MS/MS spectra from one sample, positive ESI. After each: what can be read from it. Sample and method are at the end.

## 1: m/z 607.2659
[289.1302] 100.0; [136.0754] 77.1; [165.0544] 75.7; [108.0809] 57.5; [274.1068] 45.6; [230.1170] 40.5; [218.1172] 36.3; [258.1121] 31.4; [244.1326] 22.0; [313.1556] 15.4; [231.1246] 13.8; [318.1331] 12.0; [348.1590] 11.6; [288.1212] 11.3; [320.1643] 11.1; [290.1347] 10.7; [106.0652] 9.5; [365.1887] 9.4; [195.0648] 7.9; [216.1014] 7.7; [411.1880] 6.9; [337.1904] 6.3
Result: Fragments with one fitting formula: 136.0754 C8H10NO+, 108.0809 C7H10N+, 106.0652 C7H8N+. Commonly read as 136.0754 (tyrosine immonium), though other structures fit. RT = 183 s

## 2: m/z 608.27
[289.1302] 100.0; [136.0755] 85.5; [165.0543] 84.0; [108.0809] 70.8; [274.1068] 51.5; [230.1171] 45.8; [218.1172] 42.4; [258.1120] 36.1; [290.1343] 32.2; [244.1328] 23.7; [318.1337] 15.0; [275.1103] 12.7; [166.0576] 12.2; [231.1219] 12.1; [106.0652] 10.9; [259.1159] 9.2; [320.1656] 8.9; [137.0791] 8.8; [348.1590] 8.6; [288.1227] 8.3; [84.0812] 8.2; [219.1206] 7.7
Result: Fragments with one fitting formula: 136.0755 C8H10NO+, 108.0809 C7H10N+, 106.0652 C7H8N+, 84.0812 C5H10N+. Commonly read as 136.0755 (tyrosine immonium), though other structures fit. RT = 184 s

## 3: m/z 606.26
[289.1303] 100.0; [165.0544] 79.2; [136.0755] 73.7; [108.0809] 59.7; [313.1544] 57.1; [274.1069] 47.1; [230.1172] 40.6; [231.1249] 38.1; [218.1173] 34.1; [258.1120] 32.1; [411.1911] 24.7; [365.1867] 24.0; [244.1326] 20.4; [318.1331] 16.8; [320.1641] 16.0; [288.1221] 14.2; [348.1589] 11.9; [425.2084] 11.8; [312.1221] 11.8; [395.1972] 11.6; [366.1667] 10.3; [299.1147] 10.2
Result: Fragments with one fitting formula: 136.0755 C8H10NO+, 108.0809 C7H10N+. Commonly read as 136.0755 (tyrosine immonium), though other structures fit. RT = 184 s

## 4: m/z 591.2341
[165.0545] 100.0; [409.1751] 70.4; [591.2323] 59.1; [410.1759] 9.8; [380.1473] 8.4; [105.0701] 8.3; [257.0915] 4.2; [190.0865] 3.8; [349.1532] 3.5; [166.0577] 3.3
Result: Fragments with one fitting formula: 105.0701 C8H9+. RT = 185 s

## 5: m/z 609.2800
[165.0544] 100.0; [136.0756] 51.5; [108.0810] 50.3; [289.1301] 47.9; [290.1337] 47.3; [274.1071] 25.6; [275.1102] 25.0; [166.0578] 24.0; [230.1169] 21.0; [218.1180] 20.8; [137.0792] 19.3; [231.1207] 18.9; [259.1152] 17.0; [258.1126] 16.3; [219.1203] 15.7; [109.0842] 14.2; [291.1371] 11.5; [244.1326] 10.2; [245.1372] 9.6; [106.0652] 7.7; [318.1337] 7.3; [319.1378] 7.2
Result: Fragments with one fitting formula: 136.0756 C8H10NO+, 108.0810 C7H10N+, 106.0652 C7H8N+. Commonly read as 136.0756 (tyrosine immonium), though other structures fit. RT = 185 s

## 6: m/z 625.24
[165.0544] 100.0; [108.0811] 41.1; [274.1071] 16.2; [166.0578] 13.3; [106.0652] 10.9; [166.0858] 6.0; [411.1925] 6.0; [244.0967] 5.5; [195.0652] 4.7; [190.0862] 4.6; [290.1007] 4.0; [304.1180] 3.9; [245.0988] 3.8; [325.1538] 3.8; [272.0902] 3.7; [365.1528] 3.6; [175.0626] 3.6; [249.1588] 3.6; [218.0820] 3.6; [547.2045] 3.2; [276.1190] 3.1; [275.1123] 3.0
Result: Fragments with one fitting formula: 108.0811 C7H10N+, 106.0652 C7H8N+. RT = 185 s

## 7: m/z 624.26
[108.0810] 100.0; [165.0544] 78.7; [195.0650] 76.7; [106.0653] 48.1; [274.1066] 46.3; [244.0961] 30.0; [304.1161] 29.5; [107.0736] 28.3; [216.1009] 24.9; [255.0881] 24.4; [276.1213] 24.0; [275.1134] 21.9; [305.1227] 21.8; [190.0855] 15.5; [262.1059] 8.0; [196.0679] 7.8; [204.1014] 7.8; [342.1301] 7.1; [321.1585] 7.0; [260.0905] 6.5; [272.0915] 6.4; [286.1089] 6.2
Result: Fragments with one fitting formula: 108.0810 C7H10N+, 106.0653 C7H8N+. RT = 186 s

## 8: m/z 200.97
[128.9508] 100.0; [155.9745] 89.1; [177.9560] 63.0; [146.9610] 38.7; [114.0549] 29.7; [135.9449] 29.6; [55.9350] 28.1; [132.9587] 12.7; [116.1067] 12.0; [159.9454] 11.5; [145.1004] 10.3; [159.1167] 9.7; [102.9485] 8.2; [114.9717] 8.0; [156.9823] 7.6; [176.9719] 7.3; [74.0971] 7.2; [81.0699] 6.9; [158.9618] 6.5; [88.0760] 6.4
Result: Likely inorganic or metal-containing ion. RT = 189 s

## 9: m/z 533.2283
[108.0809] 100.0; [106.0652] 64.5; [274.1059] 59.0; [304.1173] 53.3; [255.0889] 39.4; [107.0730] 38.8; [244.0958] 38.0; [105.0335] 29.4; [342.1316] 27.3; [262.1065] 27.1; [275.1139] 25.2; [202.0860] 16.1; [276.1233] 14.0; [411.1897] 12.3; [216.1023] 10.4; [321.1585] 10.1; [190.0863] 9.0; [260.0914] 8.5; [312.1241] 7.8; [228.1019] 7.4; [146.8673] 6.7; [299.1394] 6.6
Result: Fragments with one fitting formula: 108.0809 C7H10N+, 106.0652 C7H8N+. RT = 192 s

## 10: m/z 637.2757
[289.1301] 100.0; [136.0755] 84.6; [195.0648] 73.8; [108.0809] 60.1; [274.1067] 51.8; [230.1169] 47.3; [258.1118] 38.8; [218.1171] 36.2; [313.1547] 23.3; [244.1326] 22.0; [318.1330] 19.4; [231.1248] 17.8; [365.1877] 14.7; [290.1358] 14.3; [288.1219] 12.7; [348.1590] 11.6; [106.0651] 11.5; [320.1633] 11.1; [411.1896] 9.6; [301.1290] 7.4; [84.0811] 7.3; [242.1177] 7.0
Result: Fragments with one fitting formula: 136.0755 C8H10NO+, 108.0809 C7H10N+, 106.0651 C7H8N+, 84.0811 C5H10N+. Commonly read as 136.0755 (tyrosine immonium), though other structures fit. RT = 193 s

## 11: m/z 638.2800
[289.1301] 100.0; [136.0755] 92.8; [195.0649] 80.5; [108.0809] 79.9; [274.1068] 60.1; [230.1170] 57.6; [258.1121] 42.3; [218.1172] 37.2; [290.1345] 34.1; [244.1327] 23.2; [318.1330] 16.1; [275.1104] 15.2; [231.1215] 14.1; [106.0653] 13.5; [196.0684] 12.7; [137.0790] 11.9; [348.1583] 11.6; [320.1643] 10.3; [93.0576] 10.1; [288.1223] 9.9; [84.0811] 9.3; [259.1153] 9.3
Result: Ion C34H41N2O10+, likely [M+H]+ of C34H40N2O10; structure open. The selected precursor is its M+1 isotope peak. RT = 193 s

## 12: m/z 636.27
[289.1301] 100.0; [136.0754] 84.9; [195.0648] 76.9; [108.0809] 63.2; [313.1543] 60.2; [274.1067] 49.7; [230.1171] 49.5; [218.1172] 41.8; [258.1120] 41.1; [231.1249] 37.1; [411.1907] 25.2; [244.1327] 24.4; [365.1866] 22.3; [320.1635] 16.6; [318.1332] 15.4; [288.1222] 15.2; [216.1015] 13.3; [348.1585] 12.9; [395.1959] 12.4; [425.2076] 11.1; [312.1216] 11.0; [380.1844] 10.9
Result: Fragments with one fitting formula: 136.0754 C8H10NO+, 108.0809 C7H10N+. Commonly read as 136.0754 (tyrosine immonium), though other structures fit. RT = 193 s

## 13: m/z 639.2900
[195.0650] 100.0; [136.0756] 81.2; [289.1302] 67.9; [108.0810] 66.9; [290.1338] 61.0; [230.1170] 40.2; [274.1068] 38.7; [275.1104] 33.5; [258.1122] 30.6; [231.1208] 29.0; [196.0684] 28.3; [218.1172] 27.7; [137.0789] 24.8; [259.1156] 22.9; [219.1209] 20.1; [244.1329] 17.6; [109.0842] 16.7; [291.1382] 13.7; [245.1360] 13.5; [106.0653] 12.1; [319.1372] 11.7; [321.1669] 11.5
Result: Fragments with one fitting formula: 136.0756 C8H10NO+, 108.0810 C7H10N+, 106.0653 C7H8N+. Commonly read as 136.0756 (tyrosine immonium), though other structures fit. RT = 194 s

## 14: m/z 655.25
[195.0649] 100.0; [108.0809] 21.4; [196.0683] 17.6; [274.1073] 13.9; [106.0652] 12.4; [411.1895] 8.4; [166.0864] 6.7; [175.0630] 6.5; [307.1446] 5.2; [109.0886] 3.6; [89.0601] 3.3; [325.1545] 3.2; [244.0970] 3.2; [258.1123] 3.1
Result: Fragments with one fitting formula: 166.0864 C9H12NO2+, 108.0809 C7H10N+, 106.0652 C7H8N+. RT = 194 s

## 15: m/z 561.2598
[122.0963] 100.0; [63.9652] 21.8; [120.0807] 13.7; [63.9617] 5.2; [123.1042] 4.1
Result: Fragments with one fitting formula: 122.0963 C8H12N+, 120.0807 C8H10N+. RT = 199 s

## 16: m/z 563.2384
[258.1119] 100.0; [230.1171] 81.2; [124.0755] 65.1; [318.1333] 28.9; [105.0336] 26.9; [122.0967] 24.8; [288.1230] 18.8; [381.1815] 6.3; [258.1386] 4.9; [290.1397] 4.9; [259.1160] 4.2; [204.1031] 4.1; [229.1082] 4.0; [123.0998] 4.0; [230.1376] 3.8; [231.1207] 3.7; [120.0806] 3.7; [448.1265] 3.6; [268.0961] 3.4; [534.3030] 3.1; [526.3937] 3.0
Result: Fragments with one fitting formula: 124.0755 C7H10NO+, 122.0967 C8H12N+. RT = 199 s

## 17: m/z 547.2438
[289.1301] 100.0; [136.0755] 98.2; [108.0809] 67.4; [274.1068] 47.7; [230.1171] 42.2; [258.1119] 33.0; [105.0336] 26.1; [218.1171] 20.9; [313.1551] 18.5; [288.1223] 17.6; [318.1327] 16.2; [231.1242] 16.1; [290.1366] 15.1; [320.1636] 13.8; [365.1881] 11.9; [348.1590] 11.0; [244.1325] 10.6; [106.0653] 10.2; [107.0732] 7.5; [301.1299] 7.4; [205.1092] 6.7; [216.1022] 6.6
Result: Fragments with one fitting formula: 136.0755 C8H10NO+, 108.0809 C7H10N+, 106.0653 C7H8N+. Commonly read as 136.0755 (tyrosine immonium), though other structures fit. RT = 200 s

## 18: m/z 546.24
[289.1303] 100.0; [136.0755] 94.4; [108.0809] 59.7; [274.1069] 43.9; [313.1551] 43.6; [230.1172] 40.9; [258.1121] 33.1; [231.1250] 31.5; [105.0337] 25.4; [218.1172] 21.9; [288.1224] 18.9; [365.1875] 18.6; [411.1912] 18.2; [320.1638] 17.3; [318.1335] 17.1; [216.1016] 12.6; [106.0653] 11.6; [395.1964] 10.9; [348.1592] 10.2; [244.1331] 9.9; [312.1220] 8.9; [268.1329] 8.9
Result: Fragments with one fitting formula: 136.0755 C8H10NO+, 108.0809 C7H10N+, 106.0653 C7H8N+. Commonly read as 136.0755 (tyrosine immonium), though other structures fit. RT = 200 s

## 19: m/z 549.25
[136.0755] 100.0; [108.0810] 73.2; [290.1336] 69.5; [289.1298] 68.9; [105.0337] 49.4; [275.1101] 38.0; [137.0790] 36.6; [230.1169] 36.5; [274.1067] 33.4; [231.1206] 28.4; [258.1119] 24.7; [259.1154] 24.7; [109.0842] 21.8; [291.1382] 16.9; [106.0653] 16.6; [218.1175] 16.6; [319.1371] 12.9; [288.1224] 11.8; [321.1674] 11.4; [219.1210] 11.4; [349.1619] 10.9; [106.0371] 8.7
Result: Best ion formula, uncertain: C31H35N2O7+. The selected precursor is its M+2 isotope peak. RT = 201 s

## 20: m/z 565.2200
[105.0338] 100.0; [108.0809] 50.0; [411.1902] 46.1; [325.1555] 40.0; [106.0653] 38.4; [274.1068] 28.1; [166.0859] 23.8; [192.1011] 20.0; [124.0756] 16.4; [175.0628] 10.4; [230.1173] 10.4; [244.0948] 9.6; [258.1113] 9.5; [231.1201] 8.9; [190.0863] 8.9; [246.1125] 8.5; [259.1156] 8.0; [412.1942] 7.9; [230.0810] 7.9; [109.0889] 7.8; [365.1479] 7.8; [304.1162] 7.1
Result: Fragments with one fitting formula: 124.0756 C7H10NO+, 108.0809 C7H10N+, 106.0653 C7H8N+. RT = 201 s

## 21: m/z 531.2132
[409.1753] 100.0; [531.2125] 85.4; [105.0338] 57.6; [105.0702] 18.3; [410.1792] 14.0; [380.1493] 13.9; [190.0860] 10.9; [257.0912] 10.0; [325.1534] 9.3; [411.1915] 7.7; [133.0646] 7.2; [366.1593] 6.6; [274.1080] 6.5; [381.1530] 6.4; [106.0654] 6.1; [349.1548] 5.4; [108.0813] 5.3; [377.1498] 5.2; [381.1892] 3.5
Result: Fragments with one fitting formula: 133.0646 C9H9O+, 108.0813 C7H10N+, 106.0654 C7H8N+, 105.0702 C8H9+. RT = 202 s

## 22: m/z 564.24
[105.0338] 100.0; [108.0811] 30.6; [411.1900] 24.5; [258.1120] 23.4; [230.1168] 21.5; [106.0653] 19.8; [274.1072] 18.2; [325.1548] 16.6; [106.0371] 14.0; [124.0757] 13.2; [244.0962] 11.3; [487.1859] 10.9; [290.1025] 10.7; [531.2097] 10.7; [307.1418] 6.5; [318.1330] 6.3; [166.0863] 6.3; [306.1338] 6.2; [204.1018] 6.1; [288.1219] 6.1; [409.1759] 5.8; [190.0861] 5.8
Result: Fragments with one fitting formula: 124.0757 C7H10NO+, 108.0811 C7H10N+, 106.0653 C7H8N+. RT = 202 s

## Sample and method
Source: Euphorbiaceae
Instrument: Q-Exactive Plus
Preparation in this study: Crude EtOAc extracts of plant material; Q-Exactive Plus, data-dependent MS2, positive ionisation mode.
Sample: setting: New Caledonia; material: plant crude extract; method: Q-Exactive Plus, ddMS2, positive mode; extract: ethyl acetate
Title: New Caledonian Euphorbiaceae part1
